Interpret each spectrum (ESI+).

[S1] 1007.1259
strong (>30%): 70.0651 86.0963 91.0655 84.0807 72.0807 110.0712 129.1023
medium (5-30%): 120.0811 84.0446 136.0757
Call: Small ions: 136.0757 C8H10NO+, 129.1023 C6H13N2O+, 120.0811 C8H10N+, 110.0712 C5H8N3+, 86.0963 C5H12N+, 84.0807 C5H10N+, 84.0446 C4H6NO+, 72.0807 C4H10N+, 70.0651 C4H8N+. Retention 303 s.

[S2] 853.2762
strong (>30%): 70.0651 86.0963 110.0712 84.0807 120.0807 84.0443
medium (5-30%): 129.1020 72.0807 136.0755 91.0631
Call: Small ions: 136.0755 C8H10NO+, 129.1020 C6H13N2O+, 120.0807 C8H10N+, 110.0712 C5H8N3+, 86.0963 C5H12N+, 84.0807 C5H10N+, 84.0443 C4H6NO+, 72.0807 C4H10N+, 70.0651 C4H8N+. Retention 300 s.

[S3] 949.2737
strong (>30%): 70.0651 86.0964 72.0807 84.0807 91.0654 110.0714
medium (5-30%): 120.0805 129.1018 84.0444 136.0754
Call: Small ions: 136.0754 C8H10NO+, 129.1018 C6H13N2O+, 120.0805 C8H10N+, 110.0714 C5H8N3+, 86.0964 C5H12N+, 84.0807 C5H10N+, 84.0444 C4H6NO+, 72.0807 C4H10N+, 70.0651 C4H8N+. Retention 300 s.

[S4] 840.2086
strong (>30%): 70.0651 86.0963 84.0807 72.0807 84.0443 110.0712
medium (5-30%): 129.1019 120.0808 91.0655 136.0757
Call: Small ions: 136.0757 C8H10NO+, 129.1019 C6H13N2O+, 120.0808 C8H10N+, 110.0712 C5H8N3+, 86.0963 C5H12N+, 84.0807 C5H10N+, 84.0443 C4H6NO+, 72.0807 C4H10N+, 70.0651 C4H8N+. Retention 295 s.

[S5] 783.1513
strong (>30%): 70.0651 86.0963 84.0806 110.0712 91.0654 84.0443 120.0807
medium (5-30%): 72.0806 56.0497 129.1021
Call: Small ions: 129.1021 C6H13N2O+, 120.0807 C8H10N+, 110.0712 C5H8N3+, 86.0963 C5H12N+, 84.0806 C5H10N+, 84.0443 C4H6NO+, 72.0806 C4H10N+, 70.0651 C4H8N+, 56.0497 C3H6N+. Retention 299 s.

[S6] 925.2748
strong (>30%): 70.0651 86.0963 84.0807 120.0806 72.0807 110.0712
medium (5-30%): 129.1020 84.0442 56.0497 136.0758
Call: Small ions: 136.0758 C8H10NO+, 129.1020 C6H13N2O+, 120.0806 C8H10N+, 110.0712 C5H8N3+, 86.0963 C5H12N+, 84.0807 C5H10N+, 84.0442 C4H6NO+, 72.0807 C4H10N+, 70.0651 C4H8N+, 56.0497 C3H6N+. Retention 299 s.

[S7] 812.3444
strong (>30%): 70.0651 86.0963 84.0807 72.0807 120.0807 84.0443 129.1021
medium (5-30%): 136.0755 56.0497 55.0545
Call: Small ions: 136.0755 C8H10NO+, 129.1021 C6H13N2O+, 120.0807 C8H10N+, 86.0963 C5H12N+, 84.0807 C5H10N+, 84.0443 C4H6NO+, 72.0807 C4H10N+, 70.0651 C4H8N+, 56.0497 C3H6N+, 55.0545 C4H7+. Retention 297 s.

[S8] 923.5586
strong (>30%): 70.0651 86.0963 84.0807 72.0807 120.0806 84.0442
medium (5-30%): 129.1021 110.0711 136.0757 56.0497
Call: Small ions: 136.0757 C8H10NO+, 129.1021 C6H13N2O+, 120.0806 C8H10N+, 110.0711 C5H8N3+, 86.0963 C5H12N+, 84.0807 C5H10N+, 84.0442 C4H6NO+, 72.0807 C4H10N+, 70.0651 C4H8N+, 56.0497 C3H6N+. Retention 297 s.

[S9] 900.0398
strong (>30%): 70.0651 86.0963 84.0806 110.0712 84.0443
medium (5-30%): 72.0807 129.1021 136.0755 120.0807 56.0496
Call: Small ions: 136.0755 C8H10NO+, 129.1021 C6H13N2O+, 120.0807 C8H10N+, 110.0712 C5H8N3+, 86.0963 C5H12N+, 84.0806 C5H10N+, 84.0443 C4H6NO+, 72.0807 C4H10N+, 70.0651 C4H8N+, 56.0496 C3H6N+. Retention 303 s.

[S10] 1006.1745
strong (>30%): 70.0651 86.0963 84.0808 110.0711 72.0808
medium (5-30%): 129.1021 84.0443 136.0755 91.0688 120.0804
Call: Small ions: 136.0755 C8H10NO+, 129.1021 C6H13N2O+, 120.0804 C8H10N+, 110.0711 C5H8N3+, 86.0963 C5H12N+, 84.0808 C5H10N+, 84.0443 C4H6NO+, 72.0808 C4H10N+, 70.0651 C4H8N+. Retention 298 s.

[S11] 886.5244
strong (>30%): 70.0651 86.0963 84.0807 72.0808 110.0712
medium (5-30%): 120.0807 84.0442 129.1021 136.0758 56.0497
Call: Small ions: 136.0758 C8H10NO+, 129.1021 C6H13N2O+, 120.0807 C8H10N+, 110.0712 C5H8N3+, 86.0963 C5H12N+, 84.0807 C5H10N+, 84.0442 C4H6NO+, 72.0808 C4H10N+, 70.0651 C4H8N+, 56.0497 C3H6N+. Retention 300 s.

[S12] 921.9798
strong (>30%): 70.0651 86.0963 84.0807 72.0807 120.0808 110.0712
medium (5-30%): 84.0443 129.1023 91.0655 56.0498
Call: Small ions: 129.1023 C6H13N2O+, 120.0808 C8H10N+, 110.0712 C5H8N3+, 86.0963 C5H12N+, 84.0807 C5H10N+, 84.0443 C4H6NO+, 72.0807 C4H10N+, 70.0651 C4H8N+, 56.0498 C3H6N+. Retention 303 s.

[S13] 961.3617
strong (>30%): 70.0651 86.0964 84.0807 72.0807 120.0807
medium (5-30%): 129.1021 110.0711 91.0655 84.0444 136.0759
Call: Small ions: 136.0759 C8H10NO+, 129.1021 C6H13N2O+, 120.0807 C8H10N+, 110.0711 C5H8N3+, 86.0964 C5H12N+, 84.0807 C5H10N+, 84.0444 C4H6NO+, 72.0807 C4H10N+, 70.0651 C4H8N+. Retention 302 s.

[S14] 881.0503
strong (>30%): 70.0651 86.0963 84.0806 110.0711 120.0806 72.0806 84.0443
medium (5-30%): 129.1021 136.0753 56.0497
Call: Small ions: 136.0753 C8H10NO+, 129.1021 C6H13N2O+, 120.0806 C8H10N+, 110.0711 C5H8N3+, 86.0963 C5H12N+, 84.0806 C5H10N+, 84.0443 C4H6NO+, 72.0806 C4H10N+, 70.0651 C4H8N+, 56.0497 C3H6N+. Retention 301 s.

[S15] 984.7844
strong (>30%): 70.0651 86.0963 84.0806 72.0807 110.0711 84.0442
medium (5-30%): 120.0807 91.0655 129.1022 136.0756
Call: Small ions: 136.0756 C8H10NO+, 129.1022 C6H13N2O+, 120.0807 C8H10N+, 110.0711 C5H8N3+, 86.0963 C5H12N+, 84.0806 C5H10N+, 84.0442 C4H6NO+, 72.0807 C4H10N+, 70.0651 C4H8N+. Retention 304 s.

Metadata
Source: Mus musculus
MS platform: Q Exactive
Preparation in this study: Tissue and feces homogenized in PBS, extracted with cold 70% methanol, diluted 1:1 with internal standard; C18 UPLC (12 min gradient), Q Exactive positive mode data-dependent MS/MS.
Material: feces
Genotype: wild type
Extract: 70% methanol
Project: BAAT knockout mouse metabolome
